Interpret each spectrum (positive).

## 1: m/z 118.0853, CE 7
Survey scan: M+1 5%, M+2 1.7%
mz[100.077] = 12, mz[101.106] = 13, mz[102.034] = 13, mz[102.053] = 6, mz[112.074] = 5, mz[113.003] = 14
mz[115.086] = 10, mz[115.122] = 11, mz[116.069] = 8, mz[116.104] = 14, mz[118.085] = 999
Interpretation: Best ion formula, uncertain: C5H12NO2+. tR 14.6 min.

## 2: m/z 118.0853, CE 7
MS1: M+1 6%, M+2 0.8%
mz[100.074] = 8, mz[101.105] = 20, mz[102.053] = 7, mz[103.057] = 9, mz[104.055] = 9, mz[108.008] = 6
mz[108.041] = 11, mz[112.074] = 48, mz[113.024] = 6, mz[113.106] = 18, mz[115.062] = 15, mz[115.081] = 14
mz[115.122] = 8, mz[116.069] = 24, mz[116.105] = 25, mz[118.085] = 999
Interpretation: Composition C5H12NO2+; not identified further. This scan alone may not settle the call. tR 14.7 min.

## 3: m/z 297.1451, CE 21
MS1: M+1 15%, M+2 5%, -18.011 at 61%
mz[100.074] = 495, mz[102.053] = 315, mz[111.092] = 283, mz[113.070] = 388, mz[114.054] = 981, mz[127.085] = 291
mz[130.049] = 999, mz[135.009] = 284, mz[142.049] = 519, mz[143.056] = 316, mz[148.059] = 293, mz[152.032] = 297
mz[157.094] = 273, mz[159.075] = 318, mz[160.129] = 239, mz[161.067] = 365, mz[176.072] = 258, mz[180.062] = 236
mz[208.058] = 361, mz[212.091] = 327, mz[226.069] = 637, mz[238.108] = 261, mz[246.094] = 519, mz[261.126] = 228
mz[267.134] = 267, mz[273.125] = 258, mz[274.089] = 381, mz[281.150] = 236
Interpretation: Precursor loses CH2O to 267.134. Low-mass fragments fit 142.049 C6H8NO3+, 130.049 C5H8NO3+, 114.054 C5H8NO2+, 113.070 C5H9N2O+, 111.092 C6H11N2+, 102.053 C4H8NO2+. tR 14.6 min.

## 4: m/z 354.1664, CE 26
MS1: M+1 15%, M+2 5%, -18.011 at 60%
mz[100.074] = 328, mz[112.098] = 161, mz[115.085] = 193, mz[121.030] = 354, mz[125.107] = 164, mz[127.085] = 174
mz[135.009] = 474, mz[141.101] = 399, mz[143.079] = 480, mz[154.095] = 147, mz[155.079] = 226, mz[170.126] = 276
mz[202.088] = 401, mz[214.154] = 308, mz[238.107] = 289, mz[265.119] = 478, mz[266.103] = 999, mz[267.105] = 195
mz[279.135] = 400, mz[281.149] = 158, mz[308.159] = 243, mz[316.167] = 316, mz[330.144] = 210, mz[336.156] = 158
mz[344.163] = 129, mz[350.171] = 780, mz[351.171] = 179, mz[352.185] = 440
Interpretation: Precursor loses H2O to 336.156, C2H5NO2 to 279.135. Low-mass fragments fit 143.079 C6H11N2O2+, 125.107 C7H13N2+, 115.085 C5H11N2O+. tR 14.5 min.

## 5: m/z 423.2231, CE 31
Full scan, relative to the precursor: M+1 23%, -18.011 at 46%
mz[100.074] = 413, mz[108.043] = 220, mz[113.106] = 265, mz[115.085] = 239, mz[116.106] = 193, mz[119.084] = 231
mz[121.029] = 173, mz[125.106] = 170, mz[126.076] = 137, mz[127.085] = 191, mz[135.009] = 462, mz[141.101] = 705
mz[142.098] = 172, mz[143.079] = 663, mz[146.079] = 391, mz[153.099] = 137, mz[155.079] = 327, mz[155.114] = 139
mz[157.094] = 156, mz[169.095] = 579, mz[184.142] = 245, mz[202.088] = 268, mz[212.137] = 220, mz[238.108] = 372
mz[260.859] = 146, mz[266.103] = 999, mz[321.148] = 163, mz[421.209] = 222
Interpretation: Low-mass fragments fit 146.079 C6H12NO3+, 125.106 C7H13N2+, 119.084 C9H11+, 115.085 C5H11N2O+, 113.106 C6H13N2+. tR 14.6 min.

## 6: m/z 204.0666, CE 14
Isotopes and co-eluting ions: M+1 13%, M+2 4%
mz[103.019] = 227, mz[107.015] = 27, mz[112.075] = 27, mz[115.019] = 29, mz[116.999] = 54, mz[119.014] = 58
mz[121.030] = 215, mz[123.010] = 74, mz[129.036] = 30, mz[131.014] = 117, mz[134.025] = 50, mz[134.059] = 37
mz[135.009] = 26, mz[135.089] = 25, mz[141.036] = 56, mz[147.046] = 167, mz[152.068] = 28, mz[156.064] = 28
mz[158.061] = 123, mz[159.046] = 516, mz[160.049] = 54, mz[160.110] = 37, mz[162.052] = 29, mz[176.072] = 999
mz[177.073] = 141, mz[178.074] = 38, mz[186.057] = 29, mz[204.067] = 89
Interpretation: Precursor loses CO to 176.072, CH3NO to 159.046, CH2O2 to 158.061. Formula candidates: C8H14NO3S+ (64% of fragment height). If C8H14NO3S+: fragment formulas: 176.072 C7H14NO2S+, 159.046 C7H11O2S+, 147.046 C6H11O2S+, 141.036 C7H9OS+, 134.025 C4H8NO2S+, 131.014 C5H7O2S+, 123.010 C3H7O3S+, 121.030 C4H9O2S+, 119.014 C4H7O2S+, 116.999 C4H5O2S+. tR 14.5 min.

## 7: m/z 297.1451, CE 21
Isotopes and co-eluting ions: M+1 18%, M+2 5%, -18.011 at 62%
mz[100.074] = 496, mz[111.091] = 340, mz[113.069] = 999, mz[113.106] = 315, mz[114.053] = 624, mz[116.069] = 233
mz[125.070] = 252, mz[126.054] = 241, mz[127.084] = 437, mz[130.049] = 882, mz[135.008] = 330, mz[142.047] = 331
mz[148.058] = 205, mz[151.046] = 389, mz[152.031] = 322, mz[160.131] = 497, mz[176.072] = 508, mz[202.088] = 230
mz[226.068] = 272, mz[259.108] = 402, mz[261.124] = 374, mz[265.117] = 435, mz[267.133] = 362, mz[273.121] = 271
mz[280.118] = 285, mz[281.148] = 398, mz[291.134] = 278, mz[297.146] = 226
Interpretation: Precursor loses NH3 to 280.118, CH2O to 267.133, 2 H2O to 261.124. Low-mass fragments fit 130.049 C5H8NO3+, 126.054 C6H8NO2+, 116.069 C5H10NO2+, 113.106 C6H13N2+, 113.069 C5H9N2O+, 111.091 C6H11N2+. Formula candidates: C11H25N2O5S+ (64% of fragment height). tR 14.7 min.

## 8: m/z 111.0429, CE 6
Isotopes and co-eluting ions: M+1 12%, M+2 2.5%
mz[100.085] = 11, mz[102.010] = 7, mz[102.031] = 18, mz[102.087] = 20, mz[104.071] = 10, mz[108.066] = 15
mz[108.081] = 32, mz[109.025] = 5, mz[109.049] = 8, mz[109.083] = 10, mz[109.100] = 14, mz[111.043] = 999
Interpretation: Best ion formula, uncertain: C6H7O2+. May be an in-source fragment. tR 14.5 min.

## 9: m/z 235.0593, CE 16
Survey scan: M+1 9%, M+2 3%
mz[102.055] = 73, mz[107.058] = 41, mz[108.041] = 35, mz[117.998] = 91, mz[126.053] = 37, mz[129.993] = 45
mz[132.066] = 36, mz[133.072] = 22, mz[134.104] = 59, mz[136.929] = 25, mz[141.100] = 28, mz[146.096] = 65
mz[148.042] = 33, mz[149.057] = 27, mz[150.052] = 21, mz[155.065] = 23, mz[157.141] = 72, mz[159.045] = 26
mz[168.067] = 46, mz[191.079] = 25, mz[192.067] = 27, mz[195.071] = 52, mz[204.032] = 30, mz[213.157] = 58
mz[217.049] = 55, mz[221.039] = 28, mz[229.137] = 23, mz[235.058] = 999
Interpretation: Precursor loses H2O to 217.049. tR 14.5 min.

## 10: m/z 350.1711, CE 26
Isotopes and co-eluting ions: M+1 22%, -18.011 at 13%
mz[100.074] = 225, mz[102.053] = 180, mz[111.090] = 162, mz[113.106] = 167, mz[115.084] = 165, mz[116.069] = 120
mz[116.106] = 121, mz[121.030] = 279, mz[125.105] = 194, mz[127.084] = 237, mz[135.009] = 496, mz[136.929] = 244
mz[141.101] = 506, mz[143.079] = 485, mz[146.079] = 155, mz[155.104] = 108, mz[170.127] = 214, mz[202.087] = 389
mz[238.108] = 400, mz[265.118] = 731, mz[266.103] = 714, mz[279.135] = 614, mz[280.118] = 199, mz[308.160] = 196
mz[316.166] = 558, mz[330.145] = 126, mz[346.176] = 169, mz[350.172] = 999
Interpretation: Precursor loses C2H2O to 308.160. Low-mass fragments fit 146.079 C6H12NO3+, 116.069 C5H10NO2+, 113.106 C6H13N2+, 111.090 C6H11N2+, 102.053 C4H8NO2+. tR 14.5 min.

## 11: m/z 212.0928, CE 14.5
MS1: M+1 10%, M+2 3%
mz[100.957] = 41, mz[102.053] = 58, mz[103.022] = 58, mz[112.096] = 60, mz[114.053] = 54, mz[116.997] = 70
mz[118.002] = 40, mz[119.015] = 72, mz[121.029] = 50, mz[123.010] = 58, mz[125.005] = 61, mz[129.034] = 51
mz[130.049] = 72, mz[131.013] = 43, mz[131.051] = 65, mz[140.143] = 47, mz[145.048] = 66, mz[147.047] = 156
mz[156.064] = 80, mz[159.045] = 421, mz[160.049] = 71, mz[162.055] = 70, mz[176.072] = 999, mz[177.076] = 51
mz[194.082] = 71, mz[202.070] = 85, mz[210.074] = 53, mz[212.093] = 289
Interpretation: Precursor loses 2 H2O to 176.072. tR 14.7 min.

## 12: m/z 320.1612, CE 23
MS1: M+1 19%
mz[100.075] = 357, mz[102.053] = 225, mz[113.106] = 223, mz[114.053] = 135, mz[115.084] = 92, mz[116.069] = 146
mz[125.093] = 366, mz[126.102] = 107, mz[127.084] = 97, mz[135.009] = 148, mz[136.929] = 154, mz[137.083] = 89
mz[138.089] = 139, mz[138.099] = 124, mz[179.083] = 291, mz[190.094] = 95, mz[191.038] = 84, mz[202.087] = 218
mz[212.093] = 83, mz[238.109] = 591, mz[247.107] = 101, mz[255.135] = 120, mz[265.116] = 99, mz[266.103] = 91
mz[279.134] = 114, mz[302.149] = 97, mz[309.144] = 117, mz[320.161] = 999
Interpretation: Precursor loses H2O to 302.149. Low-mass fragments fit 116.069 C5H10NO2+, 113.106 C6H13N2+. Formula candidates: C13H26N3O4S+ (65% of fragment height). tR 14.5 min.

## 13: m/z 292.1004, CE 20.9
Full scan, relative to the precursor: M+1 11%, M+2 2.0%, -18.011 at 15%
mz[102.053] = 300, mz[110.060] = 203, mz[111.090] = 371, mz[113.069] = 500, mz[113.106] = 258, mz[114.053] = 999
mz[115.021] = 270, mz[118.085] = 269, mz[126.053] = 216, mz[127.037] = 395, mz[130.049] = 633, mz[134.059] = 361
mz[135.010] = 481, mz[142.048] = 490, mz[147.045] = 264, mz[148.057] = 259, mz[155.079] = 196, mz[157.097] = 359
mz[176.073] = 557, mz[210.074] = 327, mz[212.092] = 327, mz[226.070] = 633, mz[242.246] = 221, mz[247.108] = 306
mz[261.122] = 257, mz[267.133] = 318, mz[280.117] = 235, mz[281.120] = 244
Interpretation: Best ion formula, uncertain: C11H18NO8+. tR 14.5 min.

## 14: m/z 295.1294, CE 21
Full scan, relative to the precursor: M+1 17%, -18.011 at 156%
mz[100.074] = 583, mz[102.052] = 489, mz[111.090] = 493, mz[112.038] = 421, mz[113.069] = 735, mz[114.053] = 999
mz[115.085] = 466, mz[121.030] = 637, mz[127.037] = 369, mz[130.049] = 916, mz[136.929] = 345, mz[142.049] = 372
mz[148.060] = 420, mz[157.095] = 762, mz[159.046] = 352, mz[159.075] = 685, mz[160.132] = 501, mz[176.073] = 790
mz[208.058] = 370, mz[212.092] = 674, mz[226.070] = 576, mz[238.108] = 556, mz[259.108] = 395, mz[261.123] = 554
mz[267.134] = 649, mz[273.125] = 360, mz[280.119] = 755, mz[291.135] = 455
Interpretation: Precursor loses CO to 267.134, 2 H2O to 259.108. Low-mass fragments fit 160.132 C8H18NO2+, 159.075 C6H11N2O3+, 142.049 C6H8NO3+, 130.049 C5H8NO3+, 115.085 C5H11N2O+, 114.053 C5H8NO2+, 113.069 C5H9N2O+, 112.038 C5H6NO2+, 111.090 C6H11N2+. Formula candidates: C11H23N2O5S+ (81% of fragment height). tR 14.6 min.

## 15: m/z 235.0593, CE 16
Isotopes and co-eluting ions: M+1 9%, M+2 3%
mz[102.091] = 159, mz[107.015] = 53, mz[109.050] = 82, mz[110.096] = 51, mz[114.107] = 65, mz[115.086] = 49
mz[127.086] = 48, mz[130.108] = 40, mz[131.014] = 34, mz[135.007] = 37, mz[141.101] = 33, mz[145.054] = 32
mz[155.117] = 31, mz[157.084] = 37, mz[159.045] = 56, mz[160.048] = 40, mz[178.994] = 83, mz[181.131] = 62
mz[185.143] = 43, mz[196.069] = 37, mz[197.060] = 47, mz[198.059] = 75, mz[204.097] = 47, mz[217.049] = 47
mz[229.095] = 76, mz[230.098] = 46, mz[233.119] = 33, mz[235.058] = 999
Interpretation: Precursor loses H2O to 217.049. Low-mass fragments fit 127.086 C6H11N2O+, 115.086 C5H11N2O+, 102.091 C5H12NO+. tR 14.7 min.

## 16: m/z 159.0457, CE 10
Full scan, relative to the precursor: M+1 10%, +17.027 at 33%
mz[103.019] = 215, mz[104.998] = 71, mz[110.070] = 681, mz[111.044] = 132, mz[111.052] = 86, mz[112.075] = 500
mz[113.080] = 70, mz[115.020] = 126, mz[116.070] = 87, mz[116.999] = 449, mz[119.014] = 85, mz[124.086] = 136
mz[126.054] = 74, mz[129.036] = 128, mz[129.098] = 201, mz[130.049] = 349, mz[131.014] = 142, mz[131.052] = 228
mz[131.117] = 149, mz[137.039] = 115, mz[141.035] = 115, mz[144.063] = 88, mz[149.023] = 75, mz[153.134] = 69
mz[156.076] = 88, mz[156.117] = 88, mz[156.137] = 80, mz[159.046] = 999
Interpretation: Precursor loses CO to 131.052, C2H4 to 131.014, CH2O to 129.036, C3H6 to 116.999. Low-mass fragments fit 110.070 C5H8N3+. tR 14.6 min.

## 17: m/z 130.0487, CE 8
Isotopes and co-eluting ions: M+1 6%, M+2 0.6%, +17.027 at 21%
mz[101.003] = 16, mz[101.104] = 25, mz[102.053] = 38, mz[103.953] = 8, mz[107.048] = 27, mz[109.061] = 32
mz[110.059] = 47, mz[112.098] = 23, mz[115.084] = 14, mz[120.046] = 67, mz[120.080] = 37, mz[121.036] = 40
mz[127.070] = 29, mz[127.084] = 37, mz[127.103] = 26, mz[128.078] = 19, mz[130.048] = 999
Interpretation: Best ion formula, uncertain: C5H8NO3+. tR 14.7 min.

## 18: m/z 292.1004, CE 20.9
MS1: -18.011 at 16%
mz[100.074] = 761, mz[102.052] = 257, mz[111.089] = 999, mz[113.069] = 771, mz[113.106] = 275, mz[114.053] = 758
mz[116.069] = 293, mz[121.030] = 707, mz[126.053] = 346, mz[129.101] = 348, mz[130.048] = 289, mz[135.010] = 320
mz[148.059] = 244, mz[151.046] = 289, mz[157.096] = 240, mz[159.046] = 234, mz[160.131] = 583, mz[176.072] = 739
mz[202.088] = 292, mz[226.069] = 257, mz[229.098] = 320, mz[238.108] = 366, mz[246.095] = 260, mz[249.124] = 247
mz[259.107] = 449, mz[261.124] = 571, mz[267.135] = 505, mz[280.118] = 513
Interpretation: Best ion formula, uncertain: C11H18NO8+. This scan alone may not settle the call. tR 14.7 min.

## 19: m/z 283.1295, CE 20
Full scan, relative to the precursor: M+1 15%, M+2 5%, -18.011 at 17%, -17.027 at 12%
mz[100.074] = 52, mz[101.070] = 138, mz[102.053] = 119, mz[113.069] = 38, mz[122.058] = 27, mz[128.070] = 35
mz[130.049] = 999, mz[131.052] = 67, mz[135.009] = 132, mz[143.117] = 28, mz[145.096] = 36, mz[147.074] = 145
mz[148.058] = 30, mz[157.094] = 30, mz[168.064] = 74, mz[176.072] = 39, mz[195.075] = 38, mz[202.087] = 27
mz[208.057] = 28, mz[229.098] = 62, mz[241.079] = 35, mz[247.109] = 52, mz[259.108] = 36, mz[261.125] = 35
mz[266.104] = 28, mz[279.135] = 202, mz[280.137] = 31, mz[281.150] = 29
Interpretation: Likely formula C10H22N2O5S ([M+H]+, ion C10H23N2O5S+). This scan alone may not settle the call. Confidence 0.72. tR 14.7 min.
Annotated peaks: 247.109: C10H19N2O3S+ | 229.098: C10H17N2O2S+ | 168.064: C8H10NO3+ | 147.074: C5H11N2O3+ | 130.049: C5H8NO3+ | 102.053: C4H8NO2+ | 101.070: C4H9N2O+ | 100.074: C5H10NO+

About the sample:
Organism: Homo sapiens
Acquired on: Agilent 6550 QTOF
Method: HILIC positive mode
Clinical group: unexplained infertility
Material: follicular fluid
Sample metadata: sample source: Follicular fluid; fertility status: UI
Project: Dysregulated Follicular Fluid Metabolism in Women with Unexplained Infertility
